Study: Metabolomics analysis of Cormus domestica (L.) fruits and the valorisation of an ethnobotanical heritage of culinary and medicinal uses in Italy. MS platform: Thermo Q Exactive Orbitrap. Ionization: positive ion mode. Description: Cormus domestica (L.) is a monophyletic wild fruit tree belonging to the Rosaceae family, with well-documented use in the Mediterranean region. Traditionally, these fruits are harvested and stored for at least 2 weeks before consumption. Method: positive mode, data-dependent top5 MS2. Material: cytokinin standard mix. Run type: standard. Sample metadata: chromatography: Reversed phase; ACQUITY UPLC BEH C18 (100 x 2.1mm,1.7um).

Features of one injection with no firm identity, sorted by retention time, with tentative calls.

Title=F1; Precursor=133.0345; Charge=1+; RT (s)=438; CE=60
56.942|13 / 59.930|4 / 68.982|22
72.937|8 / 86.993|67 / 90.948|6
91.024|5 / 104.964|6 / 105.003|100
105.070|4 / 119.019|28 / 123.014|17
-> Likely magnesium adduct ion: MgC3H9O4+. (p = 0.97)

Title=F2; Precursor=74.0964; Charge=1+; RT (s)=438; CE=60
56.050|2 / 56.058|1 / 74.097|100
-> The ion is C4H12N+. A better scan would help confirm this.

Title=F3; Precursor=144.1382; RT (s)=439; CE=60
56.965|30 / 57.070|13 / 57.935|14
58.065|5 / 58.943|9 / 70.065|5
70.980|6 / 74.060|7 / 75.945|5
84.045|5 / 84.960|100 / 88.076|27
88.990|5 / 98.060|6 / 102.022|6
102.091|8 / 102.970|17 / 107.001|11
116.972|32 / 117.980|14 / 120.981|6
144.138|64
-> C8H18NO+; most likely C8H17NO as [M+H]+. No structure assigned. Some main peaks are unassigned, so the spectrum may be mixed. The spectrum may be mixed.

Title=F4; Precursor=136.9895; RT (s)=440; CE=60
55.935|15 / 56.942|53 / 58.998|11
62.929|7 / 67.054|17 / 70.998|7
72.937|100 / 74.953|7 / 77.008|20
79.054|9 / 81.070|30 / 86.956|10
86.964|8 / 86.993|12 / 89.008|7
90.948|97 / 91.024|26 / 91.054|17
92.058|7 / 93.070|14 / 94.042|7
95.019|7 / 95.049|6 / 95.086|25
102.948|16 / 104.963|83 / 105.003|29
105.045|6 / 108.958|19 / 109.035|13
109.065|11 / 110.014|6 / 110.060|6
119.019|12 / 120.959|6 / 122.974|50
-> Likely iron adduct ion: FeC2H9O3+. (p = 0.97)

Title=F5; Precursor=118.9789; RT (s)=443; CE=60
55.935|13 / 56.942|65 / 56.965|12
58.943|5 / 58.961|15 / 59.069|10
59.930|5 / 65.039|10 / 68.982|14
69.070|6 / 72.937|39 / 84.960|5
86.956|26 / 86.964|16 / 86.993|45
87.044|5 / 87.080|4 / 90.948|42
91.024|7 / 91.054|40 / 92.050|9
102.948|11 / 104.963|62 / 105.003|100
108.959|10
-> Mass differences fit C2H4 to 90.948, C2H6O to 72.937.

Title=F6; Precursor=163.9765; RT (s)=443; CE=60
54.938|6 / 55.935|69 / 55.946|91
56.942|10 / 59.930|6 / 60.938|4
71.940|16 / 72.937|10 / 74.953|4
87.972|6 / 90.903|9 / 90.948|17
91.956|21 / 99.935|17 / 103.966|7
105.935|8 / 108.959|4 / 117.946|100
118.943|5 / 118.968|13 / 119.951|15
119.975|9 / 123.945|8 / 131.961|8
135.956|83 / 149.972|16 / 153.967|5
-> Reads as inorganic or metal-containing ion. (p = 0.80)

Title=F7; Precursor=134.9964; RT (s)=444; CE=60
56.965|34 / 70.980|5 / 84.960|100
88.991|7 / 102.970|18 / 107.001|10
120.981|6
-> Likely calcium adduct ion: CaC2H7O4+. (p = 0.78)

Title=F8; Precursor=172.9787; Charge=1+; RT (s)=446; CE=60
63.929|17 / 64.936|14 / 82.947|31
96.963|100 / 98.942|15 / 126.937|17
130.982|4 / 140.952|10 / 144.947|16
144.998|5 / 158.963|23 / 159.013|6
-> Reads as inorganic or metal-containing ion. (p = 0.80)
